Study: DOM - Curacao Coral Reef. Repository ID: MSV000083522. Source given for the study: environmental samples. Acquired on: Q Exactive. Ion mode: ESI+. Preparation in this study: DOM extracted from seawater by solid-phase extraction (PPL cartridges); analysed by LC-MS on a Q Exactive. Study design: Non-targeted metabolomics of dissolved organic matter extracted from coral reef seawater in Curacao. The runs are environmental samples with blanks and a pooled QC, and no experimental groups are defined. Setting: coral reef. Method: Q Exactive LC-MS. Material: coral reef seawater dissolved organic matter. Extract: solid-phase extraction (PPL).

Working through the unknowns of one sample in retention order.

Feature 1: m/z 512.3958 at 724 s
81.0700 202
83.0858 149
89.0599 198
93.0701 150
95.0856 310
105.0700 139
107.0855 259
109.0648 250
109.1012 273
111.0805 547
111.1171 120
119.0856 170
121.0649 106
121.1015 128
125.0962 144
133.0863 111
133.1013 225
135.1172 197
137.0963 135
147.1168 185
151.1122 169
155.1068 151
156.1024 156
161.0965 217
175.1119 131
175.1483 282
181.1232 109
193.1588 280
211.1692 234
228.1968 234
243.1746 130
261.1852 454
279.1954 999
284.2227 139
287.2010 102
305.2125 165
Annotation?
Ion formula probably C29H54NO6+. Another ion of the same compound would help confirm this. Confidence 0.60.
Assigned peaks: 81.0700 C6H9+ | 83.0858 C6H11+ | 93.0701 C7H9+ | 95.0856 C7H11+ | 105.0700 C8H9+ | 107.0855 C8H11+ | 109.0648 C7H9O+ | 109.1012 C8H13+ | 111.0805 C7H11O+ | 111.1171 C8H15+ | 119.0856 C9H11+ | 121.0649 C8H9O+ | 121.1015 C9H13+ | 125.0962 C8H13O+ | 133.1013 C10H13+ | 135.1172 C10H15+ | 137.0963 C9H13O+ | 147.1168 C11H15+ | 151.1122 C10H15O+ | 155.1068 C9H15O2+ | 156.1024 C8H14NO2+ | 161.0965 C11H13O+ | 175.1119 C12H15O+ | 175.1483 C13H19+ | 181.1232 C11H17O2+ | 193.1588 C13H21O+ | 211.1692 C13H23O2+ | 228.1968 C13H26NO2+ | 243.1746 C17H23O+ | 261.1852 C17H25O2+ | 279.1954 C17H27O3+ | 284.2227 C16H30NO3+

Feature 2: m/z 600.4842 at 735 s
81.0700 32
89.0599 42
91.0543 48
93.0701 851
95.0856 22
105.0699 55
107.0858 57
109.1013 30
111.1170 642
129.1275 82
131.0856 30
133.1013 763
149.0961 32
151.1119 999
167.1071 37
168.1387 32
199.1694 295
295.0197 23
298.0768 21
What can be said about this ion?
Ion formula probably C34H66NO7+. Another ion of the same compound would help confirm this. Confidence 0.81.
Assigned peaks: 91.0543 C7H7+ | 93.0701 C7H9+ | 105.0699 C8H9+ | 107.0858 C8H11+ | 111.1170 C8H15+ | 129.1275 C8H17O+ | 133.1013 C10H13+ | 151.1119 C10H15O+ | 199.1694 C12H23O2+

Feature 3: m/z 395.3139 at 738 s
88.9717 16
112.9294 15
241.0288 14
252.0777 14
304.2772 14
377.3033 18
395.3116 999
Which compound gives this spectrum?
Ion formula C22H44NaO4+; adduct and structure open. Another ion of the same compound would help confirm this.
